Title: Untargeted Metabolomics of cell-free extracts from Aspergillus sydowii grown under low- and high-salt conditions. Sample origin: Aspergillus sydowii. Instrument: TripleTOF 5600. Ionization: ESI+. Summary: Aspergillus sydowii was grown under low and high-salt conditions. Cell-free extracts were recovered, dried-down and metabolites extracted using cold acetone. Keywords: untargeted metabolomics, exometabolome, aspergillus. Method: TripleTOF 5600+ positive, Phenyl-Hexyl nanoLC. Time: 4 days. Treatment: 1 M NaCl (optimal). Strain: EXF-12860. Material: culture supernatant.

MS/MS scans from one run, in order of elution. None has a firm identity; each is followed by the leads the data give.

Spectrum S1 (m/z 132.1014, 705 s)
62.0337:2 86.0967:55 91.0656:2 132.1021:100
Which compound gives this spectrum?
Precursor loses CH2O2 to 86.0967. C6H14NO2+; most likely C6H13NO2 as [M+H]+. No structure assigned. Likely class: Carboxylic acids and derivatives.
Possible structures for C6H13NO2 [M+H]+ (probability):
0.30 Isoleucine, CCC(C)C(N)C(=O)O
0.05 Leucine, CC(C)CC(N)C(=O)O
0.65 none of these

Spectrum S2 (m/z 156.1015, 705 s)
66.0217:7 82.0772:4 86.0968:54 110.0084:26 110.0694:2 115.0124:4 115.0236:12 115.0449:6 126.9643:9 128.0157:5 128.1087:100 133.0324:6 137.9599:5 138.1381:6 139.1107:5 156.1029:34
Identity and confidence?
Composition C8H14NO2+; not identified further.

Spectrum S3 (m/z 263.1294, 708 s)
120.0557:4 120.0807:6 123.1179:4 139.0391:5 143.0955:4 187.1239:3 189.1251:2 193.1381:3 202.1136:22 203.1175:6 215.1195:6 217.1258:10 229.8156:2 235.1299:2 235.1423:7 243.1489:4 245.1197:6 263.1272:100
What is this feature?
Precursor loses H2O to 245.1197. Low-mass fragments fit 123.1179 C9H15+, 120.0807 C8H10N+. No formula scored well. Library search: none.

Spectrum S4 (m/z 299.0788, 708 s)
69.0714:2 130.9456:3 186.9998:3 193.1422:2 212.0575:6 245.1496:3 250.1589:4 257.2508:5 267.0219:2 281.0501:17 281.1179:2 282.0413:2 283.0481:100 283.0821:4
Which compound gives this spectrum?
Tentatively cyclo(-L-Phe-D-6-Hyp), O=C1C(Cc2ccccc2)N=C(O)C2(O)CCCN12 or a related isomer (C14H16N2O3, [M+K]+). This ion alone may not settle the call.

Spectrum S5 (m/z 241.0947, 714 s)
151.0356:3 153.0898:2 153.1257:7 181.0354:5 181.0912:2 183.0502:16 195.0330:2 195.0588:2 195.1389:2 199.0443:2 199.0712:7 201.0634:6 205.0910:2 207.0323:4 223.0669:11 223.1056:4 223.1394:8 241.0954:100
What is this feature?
Tentative composition C12H14N2NaO2+. This ion alone may not settle the call.

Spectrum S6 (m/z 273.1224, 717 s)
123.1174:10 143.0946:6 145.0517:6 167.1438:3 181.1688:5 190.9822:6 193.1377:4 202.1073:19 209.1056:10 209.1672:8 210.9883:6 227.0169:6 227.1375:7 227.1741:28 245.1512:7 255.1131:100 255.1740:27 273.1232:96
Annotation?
Precursor loses H2O to 255.1131, CH2O2 + H2O to 209.1056. Low-mass fragments fit 123.1174 C9H15+. Formula candidates: C15H17N2O3+ (37% of fragment height). Top candidate: [M+H]+ of C15H16N2O3. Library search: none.

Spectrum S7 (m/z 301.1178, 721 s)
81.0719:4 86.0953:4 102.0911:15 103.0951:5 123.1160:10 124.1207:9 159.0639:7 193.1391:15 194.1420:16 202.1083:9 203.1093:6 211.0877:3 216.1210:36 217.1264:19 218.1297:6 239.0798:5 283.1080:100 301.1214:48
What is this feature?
Precursor loses H2O to 283.1080. Composition C16H17N2O4+; not identified further. A better scan would help confirm this.

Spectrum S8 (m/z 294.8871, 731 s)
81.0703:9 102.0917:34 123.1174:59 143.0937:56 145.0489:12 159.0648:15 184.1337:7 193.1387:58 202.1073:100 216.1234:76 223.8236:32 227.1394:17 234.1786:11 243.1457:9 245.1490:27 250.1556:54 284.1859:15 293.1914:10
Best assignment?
Low-mass fragments fit 81.0703 C6H9+. No formula scored well. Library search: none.

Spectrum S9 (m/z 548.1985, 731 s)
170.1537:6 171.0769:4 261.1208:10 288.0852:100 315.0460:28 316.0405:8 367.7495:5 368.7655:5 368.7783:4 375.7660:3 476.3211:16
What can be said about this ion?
No formula scored well. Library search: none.

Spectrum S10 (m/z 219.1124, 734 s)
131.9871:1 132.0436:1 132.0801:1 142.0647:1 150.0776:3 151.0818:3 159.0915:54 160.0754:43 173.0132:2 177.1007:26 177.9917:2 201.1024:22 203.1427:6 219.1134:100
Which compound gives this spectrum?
Precursor loses H2O to 201.1024, C2H2O to 177.1007, C2H4O2 to 159.0915. No formula scored well. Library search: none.

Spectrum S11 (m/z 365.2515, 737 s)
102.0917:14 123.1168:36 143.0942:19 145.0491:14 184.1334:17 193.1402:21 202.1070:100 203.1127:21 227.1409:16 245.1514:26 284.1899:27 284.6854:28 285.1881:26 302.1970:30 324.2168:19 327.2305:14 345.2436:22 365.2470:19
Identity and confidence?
Precursor loses HF to 345.2436. Low-mass fragments fit 123.1168 C9H15+. No formula scored well. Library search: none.

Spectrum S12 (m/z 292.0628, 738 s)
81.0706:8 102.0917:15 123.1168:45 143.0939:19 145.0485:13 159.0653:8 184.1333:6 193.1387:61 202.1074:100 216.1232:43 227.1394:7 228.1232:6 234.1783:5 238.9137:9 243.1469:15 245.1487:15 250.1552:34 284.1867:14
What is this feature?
Low-mass fragments fit 81.0706 C6H9+. No formula scored well. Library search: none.

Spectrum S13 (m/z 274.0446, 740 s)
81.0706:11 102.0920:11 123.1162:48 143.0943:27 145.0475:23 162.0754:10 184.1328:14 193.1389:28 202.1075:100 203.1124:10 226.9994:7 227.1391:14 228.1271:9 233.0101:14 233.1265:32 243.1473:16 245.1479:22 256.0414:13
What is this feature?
No formula scored well. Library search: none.

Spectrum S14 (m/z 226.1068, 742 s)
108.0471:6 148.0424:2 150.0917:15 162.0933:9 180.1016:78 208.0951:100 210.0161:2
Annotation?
Precursor loses H2O to 208.0951, CH2O2 to 180.1016. Tentative composition C11H16NO4+. This ion alone may not settle the call.

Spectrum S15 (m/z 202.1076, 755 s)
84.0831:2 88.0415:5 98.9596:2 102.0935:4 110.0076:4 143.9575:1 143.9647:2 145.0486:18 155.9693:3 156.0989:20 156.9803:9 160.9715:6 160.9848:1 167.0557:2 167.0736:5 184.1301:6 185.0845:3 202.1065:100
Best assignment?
Tentative composition C9H16NO4+. The call may need more than this one scan.
